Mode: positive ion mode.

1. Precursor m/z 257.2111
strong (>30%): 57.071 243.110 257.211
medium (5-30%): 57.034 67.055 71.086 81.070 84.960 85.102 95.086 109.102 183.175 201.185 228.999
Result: Ion formula C15H29O3+; adduct and structure open. Confidence 1.00. The spectrum may be mixed. Retention time: 481 s. CE 40.
Peak assignments: m/z 257.211 precursor | m/z 201.185 C12H25O2+ loss of C3H4O | m/z 183.175 C12H23O+ loss of C3H6O2 | m/z 109.102 C8H13+ loss of C7H16O3 | m/z 95.086 C7H11+ loss of C8H18O3 | m/z 85.102 C6H13+ loss of C9H16O3 | m/z 81.070 C6H9+ loss of C9H20O3 | m/z 71.086 C5H11+ loss of C10H18O3 | m/z 67.055 C5H7+ loss of C10H22O3 | m/z 57.071 C4H9+ | m/z 57.034 C3H5O+

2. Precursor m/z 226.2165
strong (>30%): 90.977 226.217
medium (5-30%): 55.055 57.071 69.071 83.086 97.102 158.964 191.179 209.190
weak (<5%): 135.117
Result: Ion formula C14H28NO+; adduct and structure open. Some main peaks are unassigned, so the spectrum may be mixed. The spectrum may be mixed. Retention time: 482 s. CE 40.

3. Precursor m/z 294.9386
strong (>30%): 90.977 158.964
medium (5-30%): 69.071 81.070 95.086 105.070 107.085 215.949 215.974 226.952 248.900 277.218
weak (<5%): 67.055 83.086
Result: Reads as salt cluster ion (C4O4F6Na3+). Confidence 0.97. The spectrum may be mixed. Retention time: 482 s. CE 40.

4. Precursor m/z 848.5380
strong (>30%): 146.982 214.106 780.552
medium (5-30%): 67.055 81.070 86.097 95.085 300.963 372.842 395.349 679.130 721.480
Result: Fragments with one fitting formula: 95.085 C7H11+, 86.097 C5H12N+, 81.070 C6H9+, 67.055 C5H7+. Often a marker: 86.097 (leucine or isoleucine immonium); isomers are possible. Retention time: 482 s. CE 40.

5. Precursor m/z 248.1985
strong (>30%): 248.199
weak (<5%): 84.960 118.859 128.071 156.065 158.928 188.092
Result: Ion formula C14H27NNaO+; adduct and structure open. Another ion of the same compound would help confirm this. Retention time: 482 s. CE 40.

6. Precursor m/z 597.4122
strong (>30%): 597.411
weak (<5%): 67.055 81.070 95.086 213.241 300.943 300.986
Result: Ion formula C35H58NaO6+; adduct and structure open. A better scan would help confirm this. Retention time: 483 s. CE 40.

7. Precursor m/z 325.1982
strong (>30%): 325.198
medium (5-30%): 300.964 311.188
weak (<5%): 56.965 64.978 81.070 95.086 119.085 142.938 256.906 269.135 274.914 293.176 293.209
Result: Ion formula C16H30NaO5+; adduct and structure open. Another ion of the same compound would help confirm this. Retention time: 483 s. CE 40.

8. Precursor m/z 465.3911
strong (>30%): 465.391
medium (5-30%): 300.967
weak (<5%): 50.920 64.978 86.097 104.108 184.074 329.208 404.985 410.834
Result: Fragments with one fitting formula: 104.108 C5H14NO+, 86.097 C5H12N+. Often a marker: 104.108 (choline); isomers are possible. Retention time: 484 s. CE 40.

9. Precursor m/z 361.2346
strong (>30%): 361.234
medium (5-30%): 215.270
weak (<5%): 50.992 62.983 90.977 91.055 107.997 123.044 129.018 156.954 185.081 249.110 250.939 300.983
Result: Ion formula probably C20H34NaO4+. A better scan would help confirm this. Retention time: 484 s. CE 40.

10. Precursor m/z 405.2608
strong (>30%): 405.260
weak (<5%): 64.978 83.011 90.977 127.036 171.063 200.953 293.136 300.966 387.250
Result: Ion formula probably C22H38NaO5+. Retention time: 484 s. CE 40.

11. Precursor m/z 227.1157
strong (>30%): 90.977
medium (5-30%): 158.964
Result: Ion formula C12H16N2NaO+; adduct and structure open. Another ion of the same compound would help confirm this. Some main peaks are unassigned, so the spectrum may be mixed. The spectrum may be mixed. Retention time: 485 s. CE 40.

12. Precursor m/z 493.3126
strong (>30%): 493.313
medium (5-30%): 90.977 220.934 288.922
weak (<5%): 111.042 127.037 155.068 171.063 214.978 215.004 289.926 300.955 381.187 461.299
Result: Ion formula probably C26H46NaO7+. The spectrum may be mixed. Retention time: 485 s. CE 40.

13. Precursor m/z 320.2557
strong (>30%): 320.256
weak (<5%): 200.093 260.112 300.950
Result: Ion formula C18H35NNaO2+; adduct and structure open. Another ion of the same compound would help confirm this. Retention time: 485 s. CE 40.

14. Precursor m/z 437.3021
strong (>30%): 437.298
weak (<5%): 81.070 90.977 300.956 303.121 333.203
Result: Ion formula C27H42NaO3+; adduct and structure open. Another ion of the same compound would help confirm this. The spectrum may be mixed. Retention time: 485 s. CE 40.

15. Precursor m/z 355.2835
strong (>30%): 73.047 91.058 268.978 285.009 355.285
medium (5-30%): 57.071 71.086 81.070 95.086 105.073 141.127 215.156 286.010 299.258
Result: Likely siloxane background ion. Confidence 0.95. The spectrum may be mixed. Retention time: 486 s. CE 40.

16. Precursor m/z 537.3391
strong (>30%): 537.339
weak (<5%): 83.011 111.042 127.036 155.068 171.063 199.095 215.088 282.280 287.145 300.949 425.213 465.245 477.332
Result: C28H50NaO8+; most likely C28H50O8 as [M+Na]+. No structure assigned. Confidence 0.77. Retention time: 486 s. CE 40.
Peak assignments: m/z 537.339 precursor | m/z 465.245 C23H38NaO8+ loss of C5H12 | m/z 199.095 C8H16NaO4+ | m/z 171.063 C6H12NaO4+ | m/z 155.068 C6H12NaO3+ | m/z 127.036 C4H8NaO3+ | m/z 111.042 C4H8NaO2+ | m/z 83.011 C2H4NaO2+
Structure candidates for C28H50O8 [M+Na]+, most likely first: CC(C)(C)CC(C)(C)c1ccc(OCCOCCOCCOCCOCCOCCOCCO)cc1 0.49 | CCCCCC(C)(C)c1ccc(OCCOCCOCCOCCOCCOCCOCCO)cc1 0.05 | something else 0.46

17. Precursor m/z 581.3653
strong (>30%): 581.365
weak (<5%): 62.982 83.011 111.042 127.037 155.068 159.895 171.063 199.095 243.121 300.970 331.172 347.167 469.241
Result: Tentatively Anapoe-X-114, CC(C)(C)CC(C)(C)c1ccc(OCCOCCOCCOCCOCCOCCOCCOCCO)cc1 (C30H54O9, [M+Na]+). Class: Benzene and substituted derivatives. Confidence 0.60. Retention time: 486 s. CE 40.
Peak assignments: m/z 581.365 precursor | m/z 469.241 C22H38NaO9+ loss of C8H16 | m/z 347.167 C14H28NaO8+ | m/z 331.172 C14H28NaO7+ | m/z 243.121 C10H20NaO5+ | m/z 199.095 C8H16NaO4+ | m/z 171.063 C6H12NaO4+ | m/z 155.068 C6H12NaO3+ | m/z 127.037 C4H8NaO3+ | m/z 111.042 C4H8NaO2+ | m/z 83.011 C2H4NaO2+
Structure candidates for C30H54O9 [M+Na]+, most likely first: Anapoe-X-114, CC(C)(C)CC(C)(C)c1ccc(OCCOCCOCCOCCOCCOCCOCCOCCO)cc1 0.60 | CCCCCCCCc1ccc(OCCOCCOCCOCCOCCOCCOCCOCCO)cc1 0.05 | something else 0.35

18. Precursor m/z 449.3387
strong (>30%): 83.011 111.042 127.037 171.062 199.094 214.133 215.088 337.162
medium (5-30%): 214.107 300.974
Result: Ion formula C29H46NaO2+; adduct and structure open. Another ion of the same compound would help confirm this. The spectrum may be mixed. Retention time: 486 s. CE 40.

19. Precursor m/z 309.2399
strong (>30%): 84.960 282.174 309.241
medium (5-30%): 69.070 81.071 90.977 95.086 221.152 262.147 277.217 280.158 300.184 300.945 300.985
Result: Ion formula probably C17H34NaO3+. The spectrum may be mixed. Retention time: 487 s. CE 40.

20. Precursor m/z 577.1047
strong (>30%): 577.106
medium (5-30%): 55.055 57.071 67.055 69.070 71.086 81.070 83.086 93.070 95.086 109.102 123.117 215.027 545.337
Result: Fragments with one fitting formula: 123.117 C9H15+, 109.102 C8H13+, 95.086 C7H11+, 93.070 C7H9+, 83.086 C6H11+, 81.070 C6H9+, 71.086 C5H11+, 69.070 C5H9+, 67.055 C5H7+, 57.071 C4H9+, 55.055 C4H7+. Formula candidates: C33H22O8P+, score 0.26; C23H21N4O14+, score 0.18; C34H22ClO7+, score 0.11. The spectrum may be mixed. Retention time: 487 s. CE 40.

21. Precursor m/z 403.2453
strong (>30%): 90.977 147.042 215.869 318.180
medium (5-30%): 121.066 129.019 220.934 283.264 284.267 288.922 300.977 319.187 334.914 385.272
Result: Fragments with one fitting formula: 121.066 C8H9O+. Retention time: 487 s. CE 40.

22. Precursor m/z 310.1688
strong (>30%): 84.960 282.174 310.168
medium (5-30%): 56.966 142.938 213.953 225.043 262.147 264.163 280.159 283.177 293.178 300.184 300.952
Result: Neutral losses: CO to 282.174. The spectrum may be mixed. Retention time: 487 s. CE 40.

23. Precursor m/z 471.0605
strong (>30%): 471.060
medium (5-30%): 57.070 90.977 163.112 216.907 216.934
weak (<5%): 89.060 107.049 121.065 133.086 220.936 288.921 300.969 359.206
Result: Fragments with one fitting formula: 89.060 C4H9O2+, 57.070 C4H9+. Often a marker: 89.060 (polyethylene glycol unit); isomers are possible. Retention time: 487 s. CE 40.

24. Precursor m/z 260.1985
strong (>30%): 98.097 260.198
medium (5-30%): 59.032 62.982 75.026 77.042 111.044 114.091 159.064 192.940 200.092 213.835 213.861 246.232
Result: Fragments with one fitting formula: 98.097 C6H12N+. Retention time: 487 s. CE 40.

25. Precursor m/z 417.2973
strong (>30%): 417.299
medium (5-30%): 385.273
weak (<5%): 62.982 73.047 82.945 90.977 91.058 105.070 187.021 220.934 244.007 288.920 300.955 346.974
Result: Neutral losses: CH4O to 385.273. Fragments with one fitting formula: 105.070 C8H9+. Retention time: 487 s. CE 40.

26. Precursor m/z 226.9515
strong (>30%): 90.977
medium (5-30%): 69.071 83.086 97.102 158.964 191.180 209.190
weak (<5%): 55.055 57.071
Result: Reads as salt cluster ion (C3H3O6Na4+). Confidence 0.97. The spectrum may be mixed. Retention time: 488 s. CE 40.

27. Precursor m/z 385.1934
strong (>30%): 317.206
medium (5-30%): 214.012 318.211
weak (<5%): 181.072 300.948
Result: Formula candidates: C22H29N2O2S+, score 0.10. Retention time: 488 s. CE 40.

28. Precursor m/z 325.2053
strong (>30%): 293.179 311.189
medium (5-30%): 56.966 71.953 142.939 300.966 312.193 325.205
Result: Neutral losses: CH4O to 293.179. Formula candidates: C15H33O5S+, score 0.20. The spectrum may be mixed. Retention time: 489 s. CE 40.

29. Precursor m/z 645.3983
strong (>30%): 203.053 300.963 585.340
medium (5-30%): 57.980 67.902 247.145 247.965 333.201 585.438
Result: Ion formula probably C35H58NaO9+. A better scan would help confirm this. Retention time: 489 s. CE 40.

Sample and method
Organism or sample type: Triticum aestivum
Acquired on: Thermo Q Exactive HF-X Orbitrap
This injection: extract: 80% methanol; strain: Zhengmai 7698; material: grain; method: positive polarity, C18; sample source: wheat grains; chromatography: Reversed phase; Thermo Hypersil GOLD C18 (100 x 2.1mm, 1.9um)
Title: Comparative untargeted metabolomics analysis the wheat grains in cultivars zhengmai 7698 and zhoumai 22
